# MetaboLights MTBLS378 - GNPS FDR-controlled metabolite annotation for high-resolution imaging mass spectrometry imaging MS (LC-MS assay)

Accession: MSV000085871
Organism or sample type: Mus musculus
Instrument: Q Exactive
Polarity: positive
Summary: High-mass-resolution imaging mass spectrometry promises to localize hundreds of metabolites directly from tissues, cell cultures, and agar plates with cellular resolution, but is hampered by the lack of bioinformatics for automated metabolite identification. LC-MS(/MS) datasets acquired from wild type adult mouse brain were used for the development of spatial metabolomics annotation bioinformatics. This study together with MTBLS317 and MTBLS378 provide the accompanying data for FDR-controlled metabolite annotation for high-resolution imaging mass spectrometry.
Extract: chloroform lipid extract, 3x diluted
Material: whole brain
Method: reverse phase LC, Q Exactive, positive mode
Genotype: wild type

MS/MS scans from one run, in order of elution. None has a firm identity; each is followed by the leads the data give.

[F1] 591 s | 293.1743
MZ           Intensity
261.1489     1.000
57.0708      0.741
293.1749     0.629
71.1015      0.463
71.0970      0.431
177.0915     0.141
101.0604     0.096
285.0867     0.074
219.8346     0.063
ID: Best ion formula, uncertain: C17H25O4+. (p = 0.85).
Peaks:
- 57.0708 C4H9+
- 101.0604 C5H9O2+
- 177.0915 C11H13O2+
- 261.1489 C16H21O3+
- 293.1749 precursor

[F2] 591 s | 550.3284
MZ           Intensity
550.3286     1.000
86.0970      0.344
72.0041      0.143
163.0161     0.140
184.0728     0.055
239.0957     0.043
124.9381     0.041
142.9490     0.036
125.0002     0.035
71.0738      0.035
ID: Tentatively the lipid LPC 22:6 (C30H50NO7P, [M+H-H2O]+). (p = 0.51).
Peaks:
- 86.0970 C5H12N+
- 125.0002 C2H6O4P+
- 163.0161 C5H8O4P+
- 239.0957 C15H13NO2+•
- 550.3286 precursor

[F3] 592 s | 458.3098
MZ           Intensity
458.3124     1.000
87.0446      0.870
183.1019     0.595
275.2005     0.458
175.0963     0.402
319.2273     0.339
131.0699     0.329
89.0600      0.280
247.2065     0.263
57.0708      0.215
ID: Fragments with one fitting formula: 89.0600 C4H9O2+, 87.0446 C4H7O2+. Often a marker: 89.0600 (polyethylene glycol unit); isomers are possible.

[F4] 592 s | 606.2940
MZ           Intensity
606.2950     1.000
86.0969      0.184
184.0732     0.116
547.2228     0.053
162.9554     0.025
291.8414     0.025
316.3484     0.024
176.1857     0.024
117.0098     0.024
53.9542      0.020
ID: Tentatively the lipid LPC 22:6 (C30H50NO7P, [M+K]+). Another ion of the same compound would help confirm this. (p = 0.60).
Peaks:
- 86.0969 C5H12N+
- 162.9554 C2H5KO4P+
- 547.2228 C27H41KO7P+
- 606.2950 precursor

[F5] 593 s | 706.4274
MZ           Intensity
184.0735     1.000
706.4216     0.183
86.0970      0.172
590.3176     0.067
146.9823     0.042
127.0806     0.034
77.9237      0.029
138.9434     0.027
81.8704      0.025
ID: Best ion formula, uncertain: C35H65NO11P+.
Peaks:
- 86.0970 C5H12N+

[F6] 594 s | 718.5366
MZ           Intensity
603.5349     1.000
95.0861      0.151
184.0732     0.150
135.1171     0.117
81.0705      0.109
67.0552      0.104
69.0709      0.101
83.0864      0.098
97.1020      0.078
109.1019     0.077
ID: The ion is C39H77NO8P+.

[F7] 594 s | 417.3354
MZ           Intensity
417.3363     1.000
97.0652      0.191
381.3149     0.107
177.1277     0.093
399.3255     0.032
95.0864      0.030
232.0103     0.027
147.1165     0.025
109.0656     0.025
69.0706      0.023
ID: Likely formula C27H44O3 ([M+H]+, ion C27H45O3+). Likely class: Steroids and steroid derivatives. (p = 0.79).
Ranked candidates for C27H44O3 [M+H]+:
- 7alpha,26-dihydroxycholest-4-en-3-one, CC(CO)CCCC(C)C1CCC2C3C(O)CC4=CC(=O)CCC4(C)C3CCC12C 25%
- 7alpha,25-dihydroxy-4-cholesten-3-one, CC(CCCC(C)(C)O)C1CCC2C3C(O)CC4=CC(=O)CCC4(C)C3CCC12C 5%
- CC12CCC(=O)C=C1CC(CCCCCCCO)C1C2CCC2(C)C1CCC2(C)O 4%
- 7alpha,24-dihydroxycholest-4-en-3-one, CC(C)C(O)CCC(C)C1CCC2C3C(O)CC4=CC(=O)CCC4(C)C3CCC12C 3%
- none of these 63%
Peaks:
- 69.0706 C5H9+
- 95.0864 C7H11+
- 97.0652 C6H9O+
- 109.0656 C7H9O+
- 147.1165 C11H15+
- 177.1277 C12H17O+
- 417.3363 precursor

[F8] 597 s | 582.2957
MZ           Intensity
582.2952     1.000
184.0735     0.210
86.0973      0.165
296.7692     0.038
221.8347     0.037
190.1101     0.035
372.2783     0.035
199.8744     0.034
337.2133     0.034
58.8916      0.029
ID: Ranked ion formulas (unconfirmed): C35H40N3O5+ (score 0.11, explains 54%). Fragments with one fitting formula: 86.0973 C5H12N+.

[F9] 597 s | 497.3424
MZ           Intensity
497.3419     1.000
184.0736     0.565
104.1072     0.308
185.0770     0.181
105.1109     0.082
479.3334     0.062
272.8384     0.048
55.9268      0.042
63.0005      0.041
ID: Neutral losses: H2O to 479.3334. Fragments with one fitting formula: 104.1072 C5H14NO+. Often a marker: 104.1072 (choline); isomers are possible.

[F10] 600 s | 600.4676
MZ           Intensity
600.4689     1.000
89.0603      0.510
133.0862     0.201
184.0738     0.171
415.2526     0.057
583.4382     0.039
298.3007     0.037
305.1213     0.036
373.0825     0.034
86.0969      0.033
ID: Fragments with one fitting formula: 133.0862 C6H13O3+, 89.0603 C4H9O2+, 86.0969 C5H12N+. Often a marker: 133.0862 (polyethylene glycol unit), 89.0603 (polyethylene glycol unit); isomers are possible.

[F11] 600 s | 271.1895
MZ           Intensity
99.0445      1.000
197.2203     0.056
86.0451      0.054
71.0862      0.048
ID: Best ion formula, uncertain: C15H27O4+. (p = 0.83).
Ranked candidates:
- [(2S,3S,4R)-2,3,4,5-tetrahydroxypentyl] decanoate, CCCCCCCCCC(=O)OCC(O)C(O)C(O)CO as [M+H-2H2O]+ 7%
- (2-methyl-1,3-dioxol-4-yl)methyl decanoate, CCCCCCCCCC(=O)OCC1=COC(C)O1 as [M+H]+ 3%
- none of these 90%
Peaks:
- 71.0862 C5H11+
- 99.0445 C5H7O2+

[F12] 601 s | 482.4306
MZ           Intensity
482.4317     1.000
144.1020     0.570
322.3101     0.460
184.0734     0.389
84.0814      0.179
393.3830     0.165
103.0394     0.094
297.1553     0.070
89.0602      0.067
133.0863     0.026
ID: Fragments with one fitting formula: 103.0394 C4H7O3+, 89.0602 C4H9O2+, 84.0814 C5H10N+. Often a marker: 84.0814 (lysine or pipecolate immonium); isomers are possible.

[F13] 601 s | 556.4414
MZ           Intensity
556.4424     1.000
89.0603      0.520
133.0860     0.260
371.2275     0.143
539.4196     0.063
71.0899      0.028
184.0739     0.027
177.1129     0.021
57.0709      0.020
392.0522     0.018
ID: Likely Octaethylene glycol monododecyl ether, CCCCCCCCCCCCOCCOCCOCCOCCOCCOCCOCCOCCO or a close isomer (C28H58O9, [M+NH4]+). Likely class: Organooxygen compounds. (p = 0.73).
Ranked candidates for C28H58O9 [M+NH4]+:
- Octaethylene glycol monododecyl ether, CCCCCCCCCCCCOCCOCCOCCOCCOCCOCCOCCOCCO 73%
- none of these 27%
Peaks:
- 89.0603 C4H9O2+
- 133.0860 C6H13O3+
- 177.1129 C8H17O4+
- 371.2275 C16H35O9+
- 539.4196 C28H59O9+
- 556.4424 precursor

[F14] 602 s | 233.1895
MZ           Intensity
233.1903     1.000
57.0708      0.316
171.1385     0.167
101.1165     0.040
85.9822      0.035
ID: Likely formula C16H24O ([M+H]+, ion C16H25O+). (p = 0.72).
Peaks:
- 57.0708 C4H9+
- 233.1903 precursor

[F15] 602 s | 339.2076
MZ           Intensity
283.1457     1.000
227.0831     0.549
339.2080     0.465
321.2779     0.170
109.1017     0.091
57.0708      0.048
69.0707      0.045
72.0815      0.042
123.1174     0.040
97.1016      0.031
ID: Ranked ion formulas (unconfirmed): C21H27N2O2+ (score 0.42, explains 69%). Neutral losses: C4H8 to 283.1457. Fragments with one fitting formula: 109.1017 C8H13+.

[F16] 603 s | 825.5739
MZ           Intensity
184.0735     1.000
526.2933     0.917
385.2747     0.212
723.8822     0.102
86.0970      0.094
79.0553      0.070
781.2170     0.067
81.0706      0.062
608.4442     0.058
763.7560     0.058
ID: Best ion formula, uncertain: C45H82N2O9P+.
Peaks:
- 79.0553 C6H7+
- 81.0706 C6H9+
- 86.0970 C5H12N+
- 385.2747 C25H37O3+
- 526.2933 C27H45NO7P+

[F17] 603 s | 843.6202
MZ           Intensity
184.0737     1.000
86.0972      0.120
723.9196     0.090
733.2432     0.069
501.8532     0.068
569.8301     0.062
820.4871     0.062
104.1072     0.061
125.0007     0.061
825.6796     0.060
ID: Likely formula C46H84NO9P ([M+NH4]+, ion C46H88N2O9P+). (p = 0.82).
Ranked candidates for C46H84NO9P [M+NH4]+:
- CCCCCCCCCCCCCCCC(=O)OCC(COP(=O)([O-])OCC[N+](C)(C)C)OC(=O)CCCCCCCCCCCCCCCOc1ccccc1 27%
- none of these 73%
Peaks:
- 86.0972 C5H12N+
- 104.1072 C5H14NO+
- 125.0007 C2H6O4P+

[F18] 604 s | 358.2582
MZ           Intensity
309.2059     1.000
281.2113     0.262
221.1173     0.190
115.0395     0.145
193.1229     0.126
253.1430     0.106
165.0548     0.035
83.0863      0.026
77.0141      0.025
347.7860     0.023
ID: Best ion formula, uncertain: C19H36NO5+.

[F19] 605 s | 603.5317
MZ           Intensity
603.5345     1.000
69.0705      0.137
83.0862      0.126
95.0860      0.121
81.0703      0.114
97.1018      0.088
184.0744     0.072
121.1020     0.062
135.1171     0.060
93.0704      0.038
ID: Ranked ion formulas (unconfirmed): C34H71N2O6+ (score 0.34, explains 78%); C37H72NaO4+ (score 0.11, explains 78%). Fragments with one fitting formula: 135.1171 C10H15+, 121.1020 C9H13+, 97.1018 C7H13+, 95.0860 C7H11+, 93.0704 C7H9+, 83.0862 C6H11+, 81.0703 C6H9+, 69.0705 C5H9+.

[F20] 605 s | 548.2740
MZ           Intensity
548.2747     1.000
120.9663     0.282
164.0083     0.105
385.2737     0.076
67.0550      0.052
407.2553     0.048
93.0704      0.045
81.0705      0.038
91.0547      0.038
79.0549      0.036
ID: The ion is C27H44NNaO7P+.

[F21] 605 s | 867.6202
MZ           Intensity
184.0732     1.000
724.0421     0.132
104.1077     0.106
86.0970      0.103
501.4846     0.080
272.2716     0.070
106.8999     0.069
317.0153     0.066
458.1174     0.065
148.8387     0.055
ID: Fragments with one fitting formula: 104.1077 C5H14NO+, 86.0970 C5H12N+.

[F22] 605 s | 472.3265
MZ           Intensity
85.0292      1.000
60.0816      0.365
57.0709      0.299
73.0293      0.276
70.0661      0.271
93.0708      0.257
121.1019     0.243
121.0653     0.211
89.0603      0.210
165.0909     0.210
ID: Ranked ion formulas (unconfirmed): C25H46NO7+ (score 0.73, explains 66%). Assuming C25H46NO7+: peaks explained: 165.0909 C10H13O2+, 121.1019 C9H13+, 121.0653 C8H9O+, 93.0708 C7H9+, 85.0292 C4H5O2+, 73.0293 C3H5O2+, 57.0709 C4H9+.

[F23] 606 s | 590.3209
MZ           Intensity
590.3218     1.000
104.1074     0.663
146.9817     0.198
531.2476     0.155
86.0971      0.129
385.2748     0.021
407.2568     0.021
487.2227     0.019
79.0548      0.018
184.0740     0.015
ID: Tentatively the lipid LPC 22:6 (C30H50NO7P, [M+Na]+). (p = 0.69).
Peaks:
- 86.0971 C5H12N+
- 104.1074 C5H14NO+
- 146.9817 C2H5NaO4P+
- 590.3218 precursor

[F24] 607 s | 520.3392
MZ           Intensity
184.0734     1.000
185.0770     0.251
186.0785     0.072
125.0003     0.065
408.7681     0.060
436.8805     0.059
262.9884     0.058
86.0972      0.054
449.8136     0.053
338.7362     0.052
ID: Likely formula C26H50NO7P ([M+H]+, ion C26H51NO7P+). Likely class: Glycerophospholipids. This scan alone may not settle the call. (p = 0.79).
Peaks:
- 86.0972 C5H12N+
- 125.0003 C2H6O4P+

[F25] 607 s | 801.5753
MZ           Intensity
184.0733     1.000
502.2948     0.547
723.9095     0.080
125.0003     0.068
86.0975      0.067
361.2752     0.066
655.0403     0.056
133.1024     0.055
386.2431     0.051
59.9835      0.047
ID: Likely formula C43H78NO9P ([M+NH4]+, ion C43H82N2O9P+). Likely class: Glycerophospholipids. (p = 0.81).
Peaks:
- 86.0975 C5H12N+
- 125.0003 C2H6O4P+
- 133.1024 C10H13+
- 361.2752 C23H37O3+
- 502.2948 C25H45NO7P+

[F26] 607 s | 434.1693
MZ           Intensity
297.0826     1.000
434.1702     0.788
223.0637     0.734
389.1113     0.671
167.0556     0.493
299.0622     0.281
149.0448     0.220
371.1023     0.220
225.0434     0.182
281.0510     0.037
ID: Likely siloxane background ion. (p = 0.95)

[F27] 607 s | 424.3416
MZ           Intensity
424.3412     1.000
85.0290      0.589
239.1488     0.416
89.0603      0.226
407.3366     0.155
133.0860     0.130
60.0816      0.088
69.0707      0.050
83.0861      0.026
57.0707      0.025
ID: Fragments with one fitting formula: 89.0603 C4H9O2+, 85.0290 C4H5O2+, 69.0707 C5H9+, 60.0816 C3H10N+. Often a marker: 89.0603 (polyethylene glycol unit), 85.0290 (the acylcarnitine marker); isomers are possible.

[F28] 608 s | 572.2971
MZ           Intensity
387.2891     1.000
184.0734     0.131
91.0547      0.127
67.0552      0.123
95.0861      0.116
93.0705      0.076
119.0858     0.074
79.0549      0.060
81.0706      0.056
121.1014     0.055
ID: The ion is C28H47NO9P+.

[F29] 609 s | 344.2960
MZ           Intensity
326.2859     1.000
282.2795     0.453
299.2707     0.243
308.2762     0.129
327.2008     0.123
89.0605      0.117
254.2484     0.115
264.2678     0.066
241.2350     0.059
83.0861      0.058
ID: Ranked ion formulas (unconfirmed): C23H38NO+ (score 0.89, explains 52%). If right, neutral C23H37NO, [M+H]+. Assuming C23H38NO+: main product ions: 326.2859 C23H36N+, 254.2484 C16H32NO+, 83.0861 C6H11+. Neutral losses: H2O to 326.2859.

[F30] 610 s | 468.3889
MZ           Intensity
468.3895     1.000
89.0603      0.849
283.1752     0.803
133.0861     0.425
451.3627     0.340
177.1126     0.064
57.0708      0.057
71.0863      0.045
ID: Tentatively Hexaethylene glycol monododecyl ether, CCCCCCCCCCCCOCCOCCOCCOCCOCCOCCO or a related isomer (C24H50O7, [M+NH4]+). Likely class: Organooxygen compounds. (p = 0.52).
Ranked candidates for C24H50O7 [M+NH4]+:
- Hexaethylene glycol monododecyl ether, CCCCCCCCCCCCOCCOCCOCCOCCOCCOCCO 38%
- none of these 62%
Peaks:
- 57.0708 C4H9+
- 71.0863 C5H11+
- 283.1752 C12H27O7+
- 468.3895 precursor

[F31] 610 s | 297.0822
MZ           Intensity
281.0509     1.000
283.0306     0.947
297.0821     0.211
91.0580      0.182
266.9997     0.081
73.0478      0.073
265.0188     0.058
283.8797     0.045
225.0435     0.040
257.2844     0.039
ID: Probably not a sample metabolite as such: iron adduct ion, FeC10H25O4S+. (p = 0.68)

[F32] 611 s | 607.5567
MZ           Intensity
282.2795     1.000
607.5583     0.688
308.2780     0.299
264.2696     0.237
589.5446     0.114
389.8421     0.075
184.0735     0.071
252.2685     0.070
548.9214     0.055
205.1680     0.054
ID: Ranked ion formulas (unconfirmed): C41H71N2O+ (score 0.36, explains 47%).

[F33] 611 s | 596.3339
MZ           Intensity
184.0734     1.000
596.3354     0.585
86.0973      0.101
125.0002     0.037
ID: Ranked ion formulas (unconfirmed): C31H51NO8P+ (score 0.36, explains 65%). Fragments with one fitting formula: 86.0973 C5H12N+.

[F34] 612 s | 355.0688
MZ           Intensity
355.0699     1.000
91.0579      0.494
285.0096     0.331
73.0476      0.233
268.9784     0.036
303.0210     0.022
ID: Likely siloxane background ion. (p = 0.95)
